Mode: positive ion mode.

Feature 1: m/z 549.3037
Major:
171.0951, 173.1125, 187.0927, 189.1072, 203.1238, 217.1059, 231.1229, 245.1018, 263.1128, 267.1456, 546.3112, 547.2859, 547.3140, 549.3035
No confident formula. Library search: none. RT = 198 s

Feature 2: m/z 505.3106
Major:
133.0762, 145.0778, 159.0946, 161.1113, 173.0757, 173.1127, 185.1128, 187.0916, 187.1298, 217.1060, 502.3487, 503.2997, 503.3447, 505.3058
No confident formula. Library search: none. RT = 201 s

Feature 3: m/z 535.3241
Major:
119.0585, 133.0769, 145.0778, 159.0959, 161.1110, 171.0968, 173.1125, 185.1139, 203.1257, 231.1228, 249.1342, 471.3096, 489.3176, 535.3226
Mass differences fit CH2O2 to 489.3176. No confident formula. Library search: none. RT = 204 s

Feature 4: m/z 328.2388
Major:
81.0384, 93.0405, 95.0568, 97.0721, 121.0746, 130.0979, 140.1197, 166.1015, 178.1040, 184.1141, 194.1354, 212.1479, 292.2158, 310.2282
Mass differences fit H2O to 310.2282, 2 H2O to 292.2158. Low-mass fragments fit 130.0979 C5H12N3O+. No confident formula. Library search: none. RT = 214 s

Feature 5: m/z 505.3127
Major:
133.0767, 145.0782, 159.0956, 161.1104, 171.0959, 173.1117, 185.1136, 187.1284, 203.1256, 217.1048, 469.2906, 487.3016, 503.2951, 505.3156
Mass differences fit H2O to 487.3016, 2 H2O to 469.2906. No confident formula. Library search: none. RT = 216 s

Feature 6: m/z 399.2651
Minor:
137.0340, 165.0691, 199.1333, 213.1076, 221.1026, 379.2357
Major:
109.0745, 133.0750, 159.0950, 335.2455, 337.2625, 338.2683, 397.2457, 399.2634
Tentative composition C24H35N2O3+. RT = 216 s

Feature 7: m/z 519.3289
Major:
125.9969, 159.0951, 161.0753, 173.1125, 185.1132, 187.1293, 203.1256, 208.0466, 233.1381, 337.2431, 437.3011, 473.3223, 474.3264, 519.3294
Mass differences fit CH2O2 to 473.3223. No confident formula. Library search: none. RT = 219 s

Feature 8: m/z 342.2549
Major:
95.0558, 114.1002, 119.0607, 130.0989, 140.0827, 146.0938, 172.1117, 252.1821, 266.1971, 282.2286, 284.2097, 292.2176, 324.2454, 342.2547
Low-mass fragments fit 172.1117 C12H14N+, 119.0607 C7H7N2+. No confident formula. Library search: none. RT = 220 s

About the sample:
Organism or sample type: Trachymyrmex septentrionalis and its fungal garden
Mass spectrometer: impact HD
Sample: extract: dichloromethane:methanol 2:1; material: fungus garden; latitude and longitude as deposited: 39.87 N, 74.53 W
Title: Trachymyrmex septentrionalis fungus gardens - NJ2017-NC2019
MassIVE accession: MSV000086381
